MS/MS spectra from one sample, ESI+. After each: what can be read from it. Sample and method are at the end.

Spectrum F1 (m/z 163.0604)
[61.0290, 12%] C2H5O2+ (loss of C4H6O3) / [69.0340, 12%] C4H5O+ (loss of C2H6O4) / [85.0288, 26%] C4H5O2+ (loss of C2H6O3) / [91.0394, 5%] C3H7O3+ (loss of C3H4O2) / [91.0578, 5%] / [97.0289, 8%] C5H5O2+ (loss of CH6O3) /
[105.0702, 5%] / [121.0645, 8%] / [135.0321, 5%] / [135.0811, 7%] / [147.1421, 4%] / [149.0447, 100%] C5H9O5+ (loss of CH2) /
[163.0618, 21%] precursor
Result: Tentative composition C6H11O5+. Estimated probability 0.83. Retention 1.1 min.

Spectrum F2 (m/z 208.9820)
[83.0496, 10%] / [85.0288, 16%] / [95.9549, 5%] / [98.9842, 8%] H4O4P+ (loss of C3H3NaO3) / [111.0442, 8%] / [120.9663, 26%] H3NaO4P+ (loss of C3H4O3) /
[129.0157, 13%] C3H6NaO4+ (loss of HPO3) / [191.0096, 7%] / [208.9818, 100%] precursor
Result: Tentatively 2-phosphoglyceric acid, O=C(O)C(CO)OP(=O)(O)O or a related isomer (C3H7O7P, [M+Na]+). Estimated probability 0.54. Retention 1.1 min.
Chance of each structure for C3H7O7P [M+Na]+: 2-phosphoglyceric acid, O=C(O)C(CO)OP(=O)(O)O (0.47) | 3-phosphoglyceric acid, O=C(O)C(O)COP(=O)(O)O (0.33) | phosphono 2-hydroxypropaneperoxoate, CC(O)C(=O)OOP(=O)(O)O (0.03) | other (0.17)

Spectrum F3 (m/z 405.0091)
[68.9111, 5%] / [71.0041, 6%] / [97.0287, 100%] C5H5O2+ / [112.0507, 13%] / [113.0547, 11%] / [165.0096, 5%] /
[237.0079, 5%] / [284.7094, 4%] / [356.8693, 5%]
Result: Likely Uridine 5'-diphosphate, O=c1ccn(C2OC(COP(=O)(O)OP(=O)(O)O)C(O)C2O)c(=O)[nH]1 or a close isomer (C9H14N2O12P2, [M+H]+). Estimated probability 0.83. Retention 1.1 min.
Chance of each structure for C9H14N2O12P2 [M+H]+: Uridine 5'-diphosphate, O=c1ccn(C2OC(COP(=O)(O)OP(=O)(O)O)C(O)C2O)c(=O)[nH]1 (0.18) | O=c1ccn(C2OC(COP(=O)(O)O)C(OP(=O)(O)O)C2O)c(=O)[nH]1 (0.03) | other (0.79)

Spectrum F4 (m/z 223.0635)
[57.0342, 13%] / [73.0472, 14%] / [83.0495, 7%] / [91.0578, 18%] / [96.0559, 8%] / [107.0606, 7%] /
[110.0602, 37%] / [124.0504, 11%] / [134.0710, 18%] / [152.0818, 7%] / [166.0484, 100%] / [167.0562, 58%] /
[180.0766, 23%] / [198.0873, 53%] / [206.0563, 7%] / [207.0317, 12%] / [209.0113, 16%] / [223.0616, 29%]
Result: Fragments with one fitting formula: 134.0710 C7H8N3+, 124.0504 C5H6N3O+, 110.0602 C6H8NO+, 107.0606 C6H7N2+, 96.0559 C4H6N3+, 83.0495 C5H7O+. No confident formula. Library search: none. Retention 1.2 min.

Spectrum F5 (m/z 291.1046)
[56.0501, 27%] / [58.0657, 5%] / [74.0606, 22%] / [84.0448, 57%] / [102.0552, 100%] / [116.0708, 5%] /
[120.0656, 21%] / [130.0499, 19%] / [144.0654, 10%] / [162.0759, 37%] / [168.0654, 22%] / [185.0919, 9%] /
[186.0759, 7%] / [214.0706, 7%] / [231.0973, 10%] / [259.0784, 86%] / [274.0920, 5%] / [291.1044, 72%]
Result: Neutral losses: CH4O to 259.0784. Fragments with one fitting formula: 168.0654 C8H10NO3+, 162.0759 C6H12NO4+, 144.0654 C6H10NO3+, 130.0499 C5H8NO3+, 120.0656 C4H10NO3+, 102.0552 C4H8NO2+, 84.0448 C4H6NO+. Often a marker: 84.0448 (glutamate or glutamine fragment); isomers are possible. No confident formula. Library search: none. Retention 1.2 min.

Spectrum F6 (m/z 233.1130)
[58.0658, 100%] C3H8N+ (loss of C6H9NO5) / [84.0448, 91%] C4H6NO+ (loss of C5H11NO4) / [104.0709, 86%] C4H10NO2+ (loss of C5H7NO3) / [130.0499, 31%] C5H8NO3+ (loss of C4H9NO2) / [142.0861, 8%] C7H12NO2+ (loss of C2H5NO3) / [170.0809, 45%] C8H12NO3+ (loss of CH5NO2) /
[216.0865, 19%] C9H14NO5+ (loss of NH3) / [233.1127, 7%] precursor
Result: [M+H]+ of C9H16N2O5, probably gamma-Glutamyl-2-aminobutyric acid, CCC(NC(=O)CCC(N)C(=O)O)C(=O)O. Class: Carboxylic acids and derivatives. Estimated probability 0.83. Retention 1.2 min.
Chance of each structure for C9H16N2O5 [M+H]+: gamma-Glutamyl-2-aminobutyric acid, CCC(NC(=O)CCC(N)C(=O)O)C(=O)O (0.83) | other (0.17)

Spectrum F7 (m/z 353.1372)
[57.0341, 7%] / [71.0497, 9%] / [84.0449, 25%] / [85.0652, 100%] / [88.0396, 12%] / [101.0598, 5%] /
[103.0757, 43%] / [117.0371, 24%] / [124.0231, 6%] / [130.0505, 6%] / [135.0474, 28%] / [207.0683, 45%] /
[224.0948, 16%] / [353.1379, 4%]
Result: Neutral losses: C5H7NO3 to 224.0948. Candidate ion formulas, none certain: C13H25N2O7S+, score 0.58. If C13H25N2O7S+: fragment formulas: 224.0948 C8H18NO4S+, 207.0683 C8H15O4S+, 135.0474 C5H11O2S+, 130.0505 C5H8NO3+, 124.0231 C2H6NO5+, 117.0371 C5H9OS+, 103.0757 C5H11O2+, 101.0598 C5H9O2+, 88.0396 C3H6NO2+, 85.0652 C5H9O+, 84.0449 C4H6NO+, 71.0497 C4H7O+, 57.0341 C3H5O+. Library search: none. Retention 1.2 min.

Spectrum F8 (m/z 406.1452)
[70.0657, 6%] C4H8N+ / [84.0449, 100%] C4H6NO+ / [88.0399, 5%] C3H6NO2+ / [97.0285, 5%] C5H5O2+ / [102.0552, 63%] C4H8NO2+ / [123.9283, 5%] /
[130.0498, 54%] C5H8NO3+ / [148.0598, 32%] C5H10NO4+ / [168.0649, 8%] C8H10NO3+ / [192.1121, 6%] / [195.0764, 7%] C9H11N2O3+ / [213.0871, 9%] C9H13N2O4+ (loss of C6H11NO6) /
[214.0706, 10%] C9H12NO5+ (loss of C6H12N2O5) / [218.9477, 11%] / [241.0815, 29%] C10H13N2O5+ (loss of C5H11NO5) / [259.0919, 18%] C10H15N2O6+ (loss of C5H9NO4) / [277.1000, 7%] / [303.3133, 7%]
Result: Tentatively H-Glu-Glu-Glu-OH, NC(CCC(=O)O)C(=O)NC(CCC(=O)O)C(=O)NC(CCC(=O)O)C(=O)O or a related isomer (C15H23N3O10, [M+H]+). Estimated probability 0.68. Retention 1.2 min.
Chance of each structure for C15H23N3O10 [M+H]+: H-Glu-Glu-Glu-OH, NC(CCC(=O)O)C(=O)NC(CCC(=O)O)C(=O)NC(CCC(=O)O)C(=O)O (0.68) | other (0.32)

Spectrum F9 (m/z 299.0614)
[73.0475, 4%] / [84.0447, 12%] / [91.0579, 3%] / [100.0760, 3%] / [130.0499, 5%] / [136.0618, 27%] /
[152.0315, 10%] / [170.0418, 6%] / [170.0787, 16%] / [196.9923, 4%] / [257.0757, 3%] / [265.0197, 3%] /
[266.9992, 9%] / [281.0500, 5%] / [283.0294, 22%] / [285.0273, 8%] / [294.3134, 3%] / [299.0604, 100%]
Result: Fragments with one fitting formula: 136.0618 C5H6N5+, 130.0499 C5H8NO3+, 84.0447 C4H6NO+. Often a marker: 136.0618 (protonated adenine), 84.0447 (glutamate or glutamine fragment); isomers are possible. No confident formula. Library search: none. Retention 1.2 min.

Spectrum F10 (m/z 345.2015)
[69.0340, 8%] C4H5O+ / [72.0812, 15%] C4H10N+ / [81.0338, 12%] C5H5O+ / [82.0656, 57%] C5H8N+ / [85.0288, 27%] C4H5O2+ / [96.0808, 4%] C6H10N+ /
[97.0285, 8%] C5H5O2+ / [108.0812, 10%] C7H10N+ / [122.0966, 5%] C8H12N+ / [124.0756, 6%] C7H10NO+ / [127.0386, 8%] C6H7O3+ / [165.1384, 9%] C10H17N2+ (loss of C6H12O6) /
[183.1491, 100%] C10H19N2O+ (loss of C6H10O5) / [225.1591, 8%] C12H21N2O2+ (loss of C4H8O4) / [345.2015, 18%] precursor
Result: C16H29N2O6+; most likely C16H28N2O6 as [M+H]+. No structure assigned. Estimated probability 0.77. Retention 1.3 min.

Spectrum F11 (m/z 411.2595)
[125.1072, 19%] C7H13N2+ / [142.0494, 4%] C6H8NO3+ / [170.0812, 27%] C8H12NO3+ / [182.1648, 56%] C10H20N3+ / [220.8216, 6%] / [220.8424, 5%] /
[266.1869, 3%] C14H24N3O2+ (loss of C6H11NO3) / [294.1806, 74%] C15H24N3O3+ (loss of C5H11NO2) / [299.3357, 3%] / [312.1916, 21%] C15H26N3O4+ (loss of C5H9NO) / [411.2596, 100%] precursor
Result: Tentative composition C20H35N4O5+. Estimated probability 0.85. Retention 1.3 min.

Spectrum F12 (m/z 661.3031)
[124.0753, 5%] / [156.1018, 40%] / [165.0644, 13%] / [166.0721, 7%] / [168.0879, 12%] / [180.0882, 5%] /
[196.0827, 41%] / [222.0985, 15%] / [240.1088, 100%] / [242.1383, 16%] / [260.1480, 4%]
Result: Fragments with one fitting formula: 168.0879 C6H10N5O+, 166.0721 C6H8N5O+, 156.1018 C8H14NO2+. No confident formula. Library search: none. Retention 1.3 min.

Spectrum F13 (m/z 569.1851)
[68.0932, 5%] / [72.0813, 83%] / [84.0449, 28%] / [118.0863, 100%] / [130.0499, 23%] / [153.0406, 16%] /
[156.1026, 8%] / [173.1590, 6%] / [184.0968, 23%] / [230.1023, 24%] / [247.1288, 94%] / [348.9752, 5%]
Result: Fragments with one fitting formula: 130.0499 C5H8NO3+, 118.0863 C5H12NO2+. No confident formula. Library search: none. Retention 1.3 min.

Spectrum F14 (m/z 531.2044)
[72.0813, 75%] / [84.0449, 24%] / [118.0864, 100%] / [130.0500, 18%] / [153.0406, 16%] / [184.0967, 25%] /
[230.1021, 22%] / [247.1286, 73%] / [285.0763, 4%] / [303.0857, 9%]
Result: Fragments with one fitting formula: 130.0500 C5H8NO3+, 118.0864 C5H12NO2+, 84.0449 C4H6NO+. Often a marker: 84.0449 (glutamate or glutamine fragment); isomers are possible. No confident formula. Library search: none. Retention 1.4 min.

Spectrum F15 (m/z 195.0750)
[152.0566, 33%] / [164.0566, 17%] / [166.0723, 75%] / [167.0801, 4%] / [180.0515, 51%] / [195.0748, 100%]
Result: Fragments with one fitting formula: 166.0723 C6H8N5O+, 164.0566 C6H6N5O+. No confident formula. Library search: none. Retention 1.4 min.

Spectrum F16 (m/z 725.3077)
[72.0813, 55%] C4H10N+ / [84.0450, 17%] C4H6NO+ / [98.1057, 4%] / [118.0863, 63%] C5H12NO2+ / [126.0549, 25%] C6H8NO2+ / [130.0493, 10%] C5H8NO3+ /
[138.0549, 100%] C7H8NO2+ / [144.0652, 20%] C6H10NO3+ / [168.0653, 39%] C8H10NO3+ / [184.0961, 13%] C9H14NO3+ / [186.0759, 37%] C8H12NO4+ / [204.0867, 67%] C8H14NO5+ /
[230.1013, 12%] C8H14N4O4+• / [247.1279, 44%] / [303.3189, 5%]
Result: C29H49N4O17+; most likely C29H48N4O17 as [M+H]+. No structure assigned. Estimated probability 0.80. Retention 1.4 min.
Chance of each structure for C29H48N4O17 [M+H]+: CC(=O)NC1C(OC2C(CO)OC(O)C(NC(C)=O)C2OC(C)C(=O)NC(CCC(=O)NC(C(=O)O)C(C)C)C(=O)O)OC(CO)C(O)C1O (in silico) (0.17) | other (0.83)

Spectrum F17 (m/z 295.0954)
[56.0501, 40%] C3H6N+ / [74.0242, 100%] C2H4NO2+ / [75.0269, 40%] / [84.0448, 25%] C4H6NO+ / [102.0551, 22%] C4H8NO2+ (loss of C6H11NO4S) / [130.0495, 12%] C5H8NO3+ (loss of C5H11NO3S) /
[149.0265, 28%] C5H9O3S+ (loss of C5H10N2O3) / [166.0532, 78%] C5H12NO3S+ (loss of C5H7NO3) / [168.0657, 33%] C8H10NO3+ (loss of C2H9NO3S) / [185.0914, 9%] C8H13N2O3+ (loss of C2H6O3S) / [213.0869, 7%] C9H13N2O4+ (loss of CH6O2S) / [214.0703, 8%] C9H12NO5+ (loss of CH7NOS) /
[225.0425, 6%] C7H13O6S+ (loss of C3H6N2) / [231.0968, 13%] C9H15N2O5+ (loss of CH4OS) / [232.0628, 6%]
Result: Tentatively gamma-Glutamyl-methionine sulfoxide, C[S+]([O-])CCC(NC(=O)CCC(N)C(=O)O)C(=O)O (C10H18N2O6S, [M+H]+). Class: Carboxylic acids and derivatives. Estimated probability 0.55. Retention 1.4 min.
Chance of each structure for C10H18N2O6S [M+H]+: gamma-Glutamyl-methionine sulfoxide, C[S+]([O-])CCC(NC(=O)CCC(N)C(=O)O)C(=O)O (0.55) | C[S+]([O-])CCC(NC(=O)C(N)CCC(=O)O)C(=O)O (0.04) | other (0.41)

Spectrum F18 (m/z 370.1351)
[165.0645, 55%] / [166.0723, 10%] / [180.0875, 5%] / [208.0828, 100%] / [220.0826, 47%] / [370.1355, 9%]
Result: Neutral losses: C6H10O5 to 208.0828. Fragments with one fitting formula: 166.0723 C6H8N5O+. Candidate ion formulas, none certain: C14H20N5O7+, score 0.49; C14H28NO6S2+, score 0.09. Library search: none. Retention 1.5 min.

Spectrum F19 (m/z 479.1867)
[84.0449, 6%] C4H6NO+ / [98.0602, 6%] C5H8NO+ / [126.0550, 25%] C6H8NO2+ / [138.0549, 100%] C7H8NO2+ / [144.0654, 22%] C6H10NO3+ / [168.0655, 28%] C8H10NO3+ /
[186.0760, 22%] C8H12NO4+ / [204.0865, 19%] C8H14NO5+
Result: Likely (NAG)(NAM)-None, CC(=O)NC1C(OC2C(CO)OC(O)C(NC(C)=O)C2OC(C)C(=O)O)OC(CO)C(O)C1O or a close isomer (C19H32N2O13, [M+H-H2O]+). Estimated probability 0.82. Retention 1.5 min.
Chance of each structure: (NAG)(NAM)-None, CC(=O)NC1C(OC2C(CO)OC(O)C(NC(C)=O)C2OC(C)C(=O)O)OC(CO)C(O)C1O as [M+H-H2O]+ (0.48) | (NAG)(anNAM)-None, CC(=O)NC1C(OC2C3COC(O3)C(NC(C)=O)C2OC(C)C(=O)O)OC(CO)C(O)C1O as [M+H]+ (0.07) | beta-MurNAc-(1->4)-GlcpNAc, CC(=O)NC1C(O)OC(CO)C(OC2OC(CO)C(O)C(OC(C)C(=O)O)C2NC(C)=O)C1O as [M+H-H2O]+ (0.07) | CC(=O)NC1C(OC(=O)C(C)OC2C(O)C(CO)OC(O)C2NC(C)=O)OC(CO)C(O)C1O as [M+H-H2O]+ (0.03) | other (0.35)

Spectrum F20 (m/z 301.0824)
[70.0655, 9%] C4H8N+ / [152.0317, 95%] C5H7NNaO3+ (loss of C5H11NO2S) / [170.0425, 18%] C5H9NNaO4+ (loss of C5H9NOS) / [172.0401, 100%] C5H11NNaO2S+ (loss of C5H7NO3) / [217.0709, 19%] / [256.0614, 21%] C9H15NNaO4S+ (loss of CH3NO) /
[265.0603, 11%] / [283.0723, 33%] C10H16N2NaO4S+ (loss of H2O) / [284.0559, 4%] C10H15NNaO5S+ (loss of NH3) / [301.0862, 33%] precursor
Result: Tentatively gamma-Glutamylmethionine, CSCCC(NC(=O)CCC(N)C(=O)O)C(=O)O (C10H18N2O5S, [M+Na]+). Class: Carboxylic acids and derivatives. Estimated probability 0.62. Retention 1.5 min.
Chance of each structure for C10H18N2O5S [M+Na]+: gamma-Glutamylmethionine, CSCCC(NC(=O)CCC(N)C(=O)O)C(=O)O (0.62) | other (0.38)

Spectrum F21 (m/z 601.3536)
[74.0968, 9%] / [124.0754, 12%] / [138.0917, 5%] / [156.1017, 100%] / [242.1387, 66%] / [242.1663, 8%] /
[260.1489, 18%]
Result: Fragments with one fitting formula: 156.1017 C8H14NO2+, 138.0917 C8H12NO+, 124.0754 C7H10NO+, 74.0968 C4H12N+. Candidate ion formulas, none certain: C26H53N2O13+, score 0.29. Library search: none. Retention 1.6 min.

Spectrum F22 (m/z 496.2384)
[124.0762, 12%] C7H10NO+ / [138.0916, 4%] C8H12NO+ / [139.0756, 4%] C8H11O2+ / [156.1019, 100%] C8H14NO2+ / [242.1376, 25%] / [260.1489, 12%] C12H22NO5+ /
[311.3631, 4%]
Result: Tentative composition C21H38NO12+. Class: Organooxygen compounds. Estimated probability 0.73. Retention 1.6 min.

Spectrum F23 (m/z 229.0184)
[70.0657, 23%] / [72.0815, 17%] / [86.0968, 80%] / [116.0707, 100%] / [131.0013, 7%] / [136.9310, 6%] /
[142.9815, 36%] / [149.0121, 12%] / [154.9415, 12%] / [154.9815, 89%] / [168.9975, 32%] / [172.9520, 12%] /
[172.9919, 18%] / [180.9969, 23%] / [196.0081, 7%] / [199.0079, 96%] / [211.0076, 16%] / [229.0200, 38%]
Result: Neutral losses: H2O to 211.0076, CH2O to 199.0079, C2H4O2 to 168.9975. No confident formula. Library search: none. Retention 1.6 min.

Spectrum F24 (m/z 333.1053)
[151.0471, 5%] C5H8N2NaO2+ (loss of C9H10O4) / [152.0317, 77%] C5H7NNaO3+ (loss of C9H11NO3) / [158.0567, 5%] / [170.0416, 14%] C5H9NNaO4+ (loss of C9H9NO2) / [204.0630, 100%] C9H11NNaO3+ (loss of C5H7NO3) / [219.7557, 8%] /
[219.7801, 6%] / [288.0840, 18%] C13H15NNaO5+ (loss of CH3NO) / [297.0836, 11%] / [315.0951, 29%] C14H16N2NaO5+ (loss of H2O) / [316.0804, 5%] / [333.1048, 30%] precursor
Result: Tentatively Glutamyltyrosine, NC(CCC(=O)NC(Cc1ccc(O)cc1)C(=O)O)C(=O)O or a related isomer (C14H18N2O6, [M+Na]+). Class: Carboxylic acids and derivatives. Estimated probability 0.66. Retention 1.6 min.
Chance of each structure for C14H18N2O6 [M+Na]+: Glutamyltyrosine, NC(CCC(=O)NC(Cc1ccc(O)cc1)C(=O)O)C(=O)O (0.13) | NC(CCC(=O)OC(=O)C(N)Cc1ccc(O)cc1)C(=O)O (0.06) | other (0.81)

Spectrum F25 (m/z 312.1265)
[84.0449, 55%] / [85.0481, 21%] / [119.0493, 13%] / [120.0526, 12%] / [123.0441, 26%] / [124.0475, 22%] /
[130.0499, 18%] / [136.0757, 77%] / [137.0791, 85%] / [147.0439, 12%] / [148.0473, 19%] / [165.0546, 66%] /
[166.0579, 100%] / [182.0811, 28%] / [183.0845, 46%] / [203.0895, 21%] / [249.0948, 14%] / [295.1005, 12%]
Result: [M+H]+ of C14H18N2O6, probably Glutamyltyrosine, NC(CCC(=O)NC(Cc1ccc(O)cc1)C(=O)O)C(=O)O. The selected precursor is its M+1 isotope peak. Estimated probability 0.74. Retention 1.7 min.

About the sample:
Species: Synechococcus elongatus
Instrument: Q Exactive HF
Preparation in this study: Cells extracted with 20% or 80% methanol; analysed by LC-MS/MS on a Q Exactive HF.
Sample metadata: strain: PCC 7942; genotype: cutA knockout; extract: 20% methanol
Project: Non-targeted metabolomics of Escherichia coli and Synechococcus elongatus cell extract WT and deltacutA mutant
